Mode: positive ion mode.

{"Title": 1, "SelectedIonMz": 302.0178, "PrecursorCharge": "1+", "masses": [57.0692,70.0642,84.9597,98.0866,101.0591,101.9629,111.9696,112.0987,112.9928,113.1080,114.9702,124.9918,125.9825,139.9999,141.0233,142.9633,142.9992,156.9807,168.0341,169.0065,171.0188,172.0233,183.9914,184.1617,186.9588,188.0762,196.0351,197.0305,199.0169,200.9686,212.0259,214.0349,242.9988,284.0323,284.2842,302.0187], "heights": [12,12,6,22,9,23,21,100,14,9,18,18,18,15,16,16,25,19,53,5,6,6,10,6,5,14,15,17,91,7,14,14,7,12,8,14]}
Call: Small ions: 70.0642 C4H8N+, 57.0692 C4H9+.

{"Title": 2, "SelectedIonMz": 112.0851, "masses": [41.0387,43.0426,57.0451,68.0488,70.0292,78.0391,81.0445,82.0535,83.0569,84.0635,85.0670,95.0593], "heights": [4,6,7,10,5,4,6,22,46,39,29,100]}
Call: Ion C5H10N3+, likely [M+H]+ of C5H9N3; structure open.
Peak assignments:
m/z 57.0451 C2H5N2+ (loss of C3H5N)
m/z 68.0488 C4H6N+ (loss of CH4N2)
m/z 81.0445 C4H5N2+ (loss of CH5N)
m/z 95.0593 C5H7N2+ (loss of NH3)

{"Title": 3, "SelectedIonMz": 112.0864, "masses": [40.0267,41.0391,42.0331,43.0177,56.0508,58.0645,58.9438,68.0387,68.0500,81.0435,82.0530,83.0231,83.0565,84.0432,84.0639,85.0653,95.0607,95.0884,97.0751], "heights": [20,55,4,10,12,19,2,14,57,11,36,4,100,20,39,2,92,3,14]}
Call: Ion C5H10N3+, likely [M+H]+ of C5H9N3; structure open.
Peak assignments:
m/z 41.0391 C3H5+ (loss of C2H5N3)
m/z 56.0508 C3H6N+ (loss of C2H4N2)
m/z 58.0645 C3H8N+ (loss of C2H2N2)
m/z 68.0500 C4H6N+ (loss of CH4N2)
m/z 81.0435 C4H5N2+ (loss of CH5N)
m/z 95.0607 C5H7N2+ (loss of NH3)

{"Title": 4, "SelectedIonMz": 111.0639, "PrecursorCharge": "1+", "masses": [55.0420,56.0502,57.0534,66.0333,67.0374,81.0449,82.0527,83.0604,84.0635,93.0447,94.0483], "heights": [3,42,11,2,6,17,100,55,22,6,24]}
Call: Unknown.

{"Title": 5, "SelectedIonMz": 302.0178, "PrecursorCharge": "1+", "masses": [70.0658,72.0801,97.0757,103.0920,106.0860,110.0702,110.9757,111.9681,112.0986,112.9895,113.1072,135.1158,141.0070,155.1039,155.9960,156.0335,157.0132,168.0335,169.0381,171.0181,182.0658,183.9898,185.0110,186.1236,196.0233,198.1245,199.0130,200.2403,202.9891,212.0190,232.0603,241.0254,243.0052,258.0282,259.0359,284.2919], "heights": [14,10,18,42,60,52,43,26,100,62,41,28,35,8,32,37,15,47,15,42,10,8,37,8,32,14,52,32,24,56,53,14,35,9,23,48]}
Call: Small ions: 72.0801 C4H10N+, 70.0658 C4H8N+.

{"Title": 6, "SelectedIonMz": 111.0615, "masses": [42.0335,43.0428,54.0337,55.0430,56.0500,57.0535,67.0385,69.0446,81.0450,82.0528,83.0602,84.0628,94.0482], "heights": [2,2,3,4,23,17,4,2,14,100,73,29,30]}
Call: Not annotated.

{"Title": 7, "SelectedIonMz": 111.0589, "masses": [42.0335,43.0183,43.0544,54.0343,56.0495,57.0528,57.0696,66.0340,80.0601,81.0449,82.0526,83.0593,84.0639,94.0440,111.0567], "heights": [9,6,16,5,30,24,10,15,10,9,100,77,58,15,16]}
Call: Unknown.

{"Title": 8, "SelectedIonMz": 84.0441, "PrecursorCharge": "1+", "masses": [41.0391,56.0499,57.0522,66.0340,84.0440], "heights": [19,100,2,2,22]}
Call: Ion C4H6NO+, likely [M+H]+ of C4H5NO; structure open.
Peak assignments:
m/z 41.0391 C3H5+ (loss of HNCO)
m/z 56.0499 C3H6N+ (loss of CO)
m/z 84.0440 C4H6NO+ precursor

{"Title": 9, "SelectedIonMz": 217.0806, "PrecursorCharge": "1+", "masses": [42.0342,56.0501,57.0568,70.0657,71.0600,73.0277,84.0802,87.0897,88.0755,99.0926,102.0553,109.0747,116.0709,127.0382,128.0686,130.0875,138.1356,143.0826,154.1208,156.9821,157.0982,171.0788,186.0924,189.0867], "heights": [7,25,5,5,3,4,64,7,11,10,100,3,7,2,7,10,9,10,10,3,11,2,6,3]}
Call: Composition C8H13N2O5+; not identified further. This scan alone may not settle the call.
Peak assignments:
m/z 42.0342 C2H4N+
m/z 56.0501 C3H6N+
m/z 70.0657 C4H8N+
m/z 73.0277 C3H5O2+
m/z 84.0802 C5H10N+
m/z 88.0755 C4H10NO+
m/z 99.0926 C5H11N2+
m/z 102.0553 C4H8NO2+
m/z 116.0709 C5H10NO2+
m/z 130.0875 C6H12NO2+ (loss of C2HNO3)
m/z 143.0826 C6H11N2O2+ (loss of C2H2O3)
Ranked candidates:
Ethylenediaminetriacetic acid, O=C(O)CNCCN(CC(=O)O)CC(=O)O as [M+H-H2O]+, p=0.14
2-[4-(carboxymethyl)-3-oxopiperazin-1-yl]acetic acid, O=C(O)CN1CCN(CC(=O)O)C(=O)C1 as [M+H]+, p=0.03
something else, p=0.83

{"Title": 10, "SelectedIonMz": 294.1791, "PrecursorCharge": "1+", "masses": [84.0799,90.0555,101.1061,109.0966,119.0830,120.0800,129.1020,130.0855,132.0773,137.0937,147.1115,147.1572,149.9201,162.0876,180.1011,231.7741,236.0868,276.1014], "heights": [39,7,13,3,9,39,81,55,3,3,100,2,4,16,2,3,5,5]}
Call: Likely phenylalanyllysine, NCCCCC(NC(=O)C(N)Cc1ccccc1)C(=O)O or a close isomer (C15H23N3O3, [M+H]+). Class: Carboxylic acids and derivatives.
Peak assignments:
m/z 84.0799 C5H10N+
m/z 90.0555 C3H8NO2+
m/z 101.1061 C5H13N2+
m/z 119.0830 C4H11N2O2+
m/z 120.0800 C8H10N+
m/z 129.1020 C6H13N2O+
m/z 130.0855 C6H12NO2+
m/z 147.1115 C6H15N2O2+
m/z 162.0876 C5H12N3O3+
Ranked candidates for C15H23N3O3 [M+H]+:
phenylalanyllysine, NCCCCC(NC(=O)C(N)Cc1ccccc1)C(=O)O, p=0.72
something else, p=0.28

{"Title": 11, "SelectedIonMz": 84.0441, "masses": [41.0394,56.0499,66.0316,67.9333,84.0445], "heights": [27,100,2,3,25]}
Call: Ion C4H6NO+, likely [M+H]+ of C4H5NO; structure open.
Peak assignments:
m/z 41.0394 C3H5+ (loss of HNCO)
m/z 56.0499 C3H6N+ (loss of CO)
m/z 84.0445 C4H6NO+ precursor
Ranked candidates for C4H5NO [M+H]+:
1H-pyrrol-2-ol, Oc1ccc[nH]1, p=0.07
3-methylideneazetidin-2-one, C=C1CNC1=O, p=0.05
allyl isocyanate, C=CCN=C=O, p=0.04
something else, p=0.84

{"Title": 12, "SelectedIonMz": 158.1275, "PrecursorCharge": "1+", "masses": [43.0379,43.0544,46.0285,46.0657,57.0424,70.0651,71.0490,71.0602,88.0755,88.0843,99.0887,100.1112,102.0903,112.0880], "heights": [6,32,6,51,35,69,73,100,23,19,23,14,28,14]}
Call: Ion C7H16N3O+, likely [M+H]+ of C7H15N3O; structure open.
Peak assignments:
m/z 43.0544 C3H7+
m/z 46.0285 CH4NO+
m/z 46.0657 C2H8N+
m/z 70.0651 C4H8N+ (loss of C3H8N2O)
m/z 71.0490 C4H7O+ (loss of C3H9N3)
m/z 71.0602 C3H7N2+ (loss of C4H9NO)
m/z 88.0755 C4H10NO+ (loss of C3H6N2)
m/z 100.1112 C6H14N+ (loss of CH2N2O)
m/z 102.0903 C5H12NO+ (loss of C2H4N2)

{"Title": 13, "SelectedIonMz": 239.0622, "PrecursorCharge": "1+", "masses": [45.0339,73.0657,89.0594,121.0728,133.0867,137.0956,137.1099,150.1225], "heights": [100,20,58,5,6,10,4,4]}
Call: Small ions: 89.0594 C4H9O2+, 45.0339 C2H5O+. Often a marker: 89.0594 (polyethylene glycol unit); isomers are possible.

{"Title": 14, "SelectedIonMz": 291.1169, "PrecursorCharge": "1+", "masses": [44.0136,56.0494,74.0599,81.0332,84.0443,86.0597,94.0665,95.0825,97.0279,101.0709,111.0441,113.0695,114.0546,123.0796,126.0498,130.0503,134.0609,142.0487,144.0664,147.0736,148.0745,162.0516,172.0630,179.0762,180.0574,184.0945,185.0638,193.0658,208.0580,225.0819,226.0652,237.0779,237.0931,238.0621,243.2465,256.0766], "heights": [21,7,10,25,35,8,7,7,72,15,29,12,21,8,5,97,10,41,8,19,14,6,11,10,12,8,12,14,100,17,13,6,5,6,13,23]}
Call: Small ions: 101.0709 C4H9N2O+, 94.0665 C6H8N+, 86.0597 C4H8NO+, 74.0599 C3H8NO+, 56.0494 C3H6N+.

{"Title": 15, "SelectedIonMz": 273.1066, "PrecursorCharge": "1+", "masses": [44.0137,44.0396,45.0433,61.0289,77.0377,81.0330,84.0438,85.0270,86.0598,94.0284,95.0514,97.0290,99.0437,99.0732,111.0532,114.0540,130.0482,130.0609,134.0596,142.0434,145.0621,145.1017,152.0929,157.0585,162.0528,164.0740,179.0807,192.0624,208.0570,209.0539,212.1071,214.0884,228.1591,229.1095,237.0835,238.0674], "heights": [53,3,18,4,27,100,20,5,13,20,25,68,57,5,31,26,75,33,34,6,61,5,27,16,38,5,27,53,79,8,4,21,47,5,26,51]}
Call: Neutral losses: C6H10O5 to 111.0532. Small ions: 86.0598 C4H8NO+.

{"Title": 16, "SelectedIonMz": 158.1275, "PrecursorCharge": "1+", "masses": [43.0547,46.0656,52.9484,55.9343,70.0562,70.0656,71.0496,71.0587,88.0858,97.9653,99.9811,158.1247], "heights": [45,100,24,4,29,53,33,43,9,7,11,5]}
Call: Ion C7H16N3O+, likely [M+H]+ of C7H15N3O; structure open.
Peak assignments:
m/z 43.0547 C3H7+
m/z 46.0656 C2H8N+
m/z 70.0656 C4H8N+ (loss of C3H8N2O)
m/z 71.0496 C4H7O+ (loss of C3H9N3)
m/z 71.0587 C3H7N2+ (loss of C4H9NO)
m/z 88.0858 C3H10N3+ (loss of C4H6O)

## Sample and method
Organism or sample type: Homo sapiens
Mass spectrometer: 6545 Q-TOF LC/MS
Dataset: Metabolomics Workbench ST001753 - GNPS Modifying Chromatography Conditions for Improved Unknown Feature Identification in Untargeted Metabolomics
Keywords: GNPS
Repository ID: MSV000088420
